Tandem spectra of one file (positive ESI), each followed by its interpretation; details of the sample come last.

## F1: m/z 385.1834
121.0617	27	C6H10NaO+
123.0407	40
125.0208	9	C4H6NaO3+
137.0578	35
163.0708	12
165.0523	9	C7H10NaO3+
179.0716	9
179.1056	20	C11H15O2+
181.0835	21
183.0629	30	C7H12NaO4+
195.0984	11
197.0791	16
209.0809	12
221.1199	8
223.0980	9
237.1114	20
253.1015	9
255.1207	100
ID: Best ion formula, uncertain: C17H30NaO8+. (p = 0.60). RT = 7.4 min

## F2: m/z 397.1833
121.0622	38	C6H10NaO+
123.0421	58
137.0547	31
179.1049	30
181.0868	31
183.0636	28
193.0826	59
207.0961	29
209.0767	100
210.0838	26
223.0922	49	C10H16NaO4+
237.1123	55
265.1051	39	C12H18NaO5+
267.1200	56
337.1615	31	C16H26NaO6+
395.2049	38
395.3506	31
397.1829	28	C18H30NaO8+ (precursor)
ID: Ion C18H30NaO8+, likely [M+Na]+ of C18H30O8; structure open. This scan alone may not settle the call. (p = 0.83). RT = 7.3 min

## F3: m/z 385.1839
95.0459	13	C4H8NaO+
121.0632	27
123.0414	49
137.0585	26
138.0669	17
164.0813	11
179.0686	32
179.1059	12	C11H15O2+
181.0841	28
183.0650	54	C9H11O4+
195.0989	19
197.0783	17
223.0958	11
225.0712	12	C9H14NaO5+
237.1084	14
253.1040	10	C11H18NaO5+
255.1206	100
256.1220	12
ID: Best ion formula, uncertain: C17H30NaO8+. (p = 0.60). RT = 7.4 min

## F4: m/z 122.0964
77.0372	4	C6H5+
79.0545	21	C6H7+
80.0569	2
81.0700	4	C6H9+
92.0510	5
94.0638	3	C6H8N+
105.0449	4
106.0650	33	C7H8N+
107.0720	15
108.0749	2
120.0821	10
122.0957	100	C8H12N+ (precursor)
ID: Ion C8H12N+, likely [M+H]+ of C8H11N; structure open. (p = 0.89). RT = 7.5 min.
Candidates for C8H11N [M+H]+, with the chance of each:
  2,4,6-Trimethylpyridine, Cc1cc(C)nc(C)c1: 0.21
  3,5-Xylidine, Cc1cc(C)cc(N)c1: 0.04
  2,3-Xylidine, Cc1cccc(N)c1C: 0.03
  2,4-Dimethylaniline, Cc1ccc(N)c(C)c1: 0.03
  something else: 0.69

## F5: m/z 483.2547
121.0637	25	C8H9O+
123.0417	100
137.0575	36
177.0898	26	C11H13O2+
179.1045	25	C9H16NaO2+
181.0842	42
183.0653	27	C9H11O4+
193.0825	34
195.1004	30
197.0807	26
209.0787	28
223.0933	42	C10H16NaO4+
235.1311	43
237.1119	45
253.1073	24	C13H17O5+
267.1175	29	C12H20NaO5+
295.1535	30	C16H23O5+
481.2452	34
ID: Best ion formula, uncertain: C23H40NaO9+. This scan alone may not settle the call. (p = 0.65). RT = 7.5 min

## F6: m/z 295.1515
111.0806	16	C7H11O+
123.0410	17
123.0803	16	C8H11O+
165.0512	12	C7H10NaO3+
179.0666	100
179.1027	10	C9H16NaO2+
195.0994	21
205.0830	9	C10H14NaO3+
207.1010	13	C12H15O3+
221.1128	15	C11H18NaO3+
235.0949	27	C11H16NaO4+
235.1329	21	C14H19O3+
237.1108	65
238.1124	12
277.1359	10
293.1357	21
293.1648	13
295.1495	38	C14H24NaO5+ (precursor)
ID: Best ion formula, uncertain: C14H24NaO5+. This scan alone may not settle the call. (p = 0.72). RT = 7.3 min

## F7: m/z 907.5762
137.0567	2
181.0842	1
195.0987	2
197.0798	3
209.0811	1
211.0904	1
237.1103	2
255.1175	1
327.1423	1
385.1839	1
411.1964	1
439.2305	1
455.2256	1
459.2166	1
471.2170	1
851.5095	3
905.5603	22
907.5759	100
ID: Best ion formula, uncertain: C48H84NaO14+. This scan alone may not settle the call. RT = 7.4 min

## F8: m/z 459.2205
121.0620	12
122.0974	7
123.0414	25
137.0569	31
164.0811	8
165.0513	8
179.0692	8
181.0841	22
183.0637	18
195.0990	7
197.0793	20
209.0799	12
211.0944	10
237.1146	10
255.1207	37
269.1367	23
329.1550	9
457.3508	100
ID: Likely magnesium adduct ion: MgC16H38N3O8Cl+. (p = 0.85). RT = 7.5 min

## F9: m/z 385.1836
121.0626	35	C6H10NaO+
123.0413	88
125.0222	22	C6H5O3+
137.0582	31
138.0640	27
165.0534	24	C9H9O3+
179.0671	25
179.1026	17	C9H16NaO2+
181.0827	34
183.0639	77	C9H11O4+
195.0993	25
197.0767	45
223.0947	15	C10H16NaO4+
237.1099	19
253.1044	18	C11H18NaO5+
255.1195	100
256.1231	18
385.1797	18	C17H30NaO8+ (precursor)
ID: Best ion formula, uncertain: C17H30NaO8+. (p = 0.60). RT = 7.3 min

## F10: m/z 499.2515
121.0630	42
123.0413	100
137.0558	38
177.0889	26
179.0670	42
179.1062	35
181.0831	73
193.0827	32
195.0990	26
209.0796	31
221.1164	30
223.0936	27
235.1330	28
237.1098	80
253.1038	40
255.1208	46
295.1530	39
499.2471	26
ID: Ranked ion formulas (unconfirmed): C23H40NaO10+ (96% of fragment height). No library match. RT = 7.2 min

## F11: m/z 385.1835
121.0608	23	C6H10NaO+
123.0410	54
123.0793	9	C8H11O+
135.0746	10
137.0563	34
138.0645	17
165.0533	11	C9H9O3+
179.0696	10
179.1039	18	C9H16NaO2+
181.0849	37
183.0638	57
197.0769	29
209.0809	17
225.0717	12	C9H14NaO5+
237.1101	15
251.1243	10	C12H20NaO4+
255.1201	100
385.1822	18	C17H30NaO8+ (precursor)
ID: Best ion formula, uncertain: C17H30NaO8+. (p = 0.60). RT = 7.4 min

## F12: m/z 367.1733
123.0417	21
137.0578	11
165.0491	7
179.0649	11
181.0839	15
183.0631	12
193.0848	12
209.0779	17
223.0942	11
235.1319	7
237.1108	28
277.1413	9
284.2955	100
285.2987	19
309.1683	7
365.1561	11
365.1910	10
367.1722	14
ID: Best ion formula, uncertain: C19H27O7+. This scan alone may not settle the call. Much of the strong signal is not assigned to this ion. RT = 7.2 min

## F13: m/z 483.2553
122.0982	34
123.0411	95
137.0571	47
177.0886	40	C9H14NaO2+
181.0834	99
193.0832	44
195.1006	35
209.0784	64
223.0938	79	C10H16NaO4+
235.1295	36	C12H20NaO3+
237.1095	100
251.1252	39
253.1037	32	C11H18NaO5+
255.1181	36
267.1212	49
293.1373	50	C14H22NaO5+
295.1484	37	C14H24NaO5+
483.2585	38	C23H40NaO9+ (precursor)
ID: Best ion formula, uncertain: C23H40NaO9+. This scan alone may not settle the call. (p = 0.71). RT = 7.6 min

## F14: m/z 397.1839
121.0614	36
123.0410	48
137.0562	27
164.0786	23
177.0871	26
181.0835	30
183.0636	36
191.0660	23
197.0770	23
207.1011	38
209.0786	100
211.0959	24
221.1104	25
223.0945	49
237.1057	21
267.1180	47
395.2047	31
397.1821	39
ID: Best ion formula, uncertain: C20H29O8+. This scan alone may not settle the call. Much of the strong signal is not assigned to this ion. RT = 7.2 min

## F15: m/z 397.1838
109.0646	22	C7H9O+
121.0623	24
123.0413	62
137.0549	18
165.0511	23
179.1059	25	C11H15O2+
181.0848	40
193.0847	43
205.0845	28	C12H13O3+
209.0791	100
210.0821	24
221.1158	31	C13H17O3+
223.0924	34
239.0900	24	C12H15O5+
267.1215	71	C14H19O5+
269.1332	17
395.2030	23
397.1876	23	C20H29O8+ (precursor)
ID: Best ion formula, uncertain: C20H29O8+. (p = 0.53). RT = 7.3 min

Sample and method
MS platform: impact HD
Preparation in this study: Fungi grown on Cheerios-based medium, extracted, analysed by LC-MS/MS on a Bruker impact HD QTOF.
Method: LC-MS/MS, Bruker impact HD
Medium: Cheerios-based medium
Run type: medium control
Dataset: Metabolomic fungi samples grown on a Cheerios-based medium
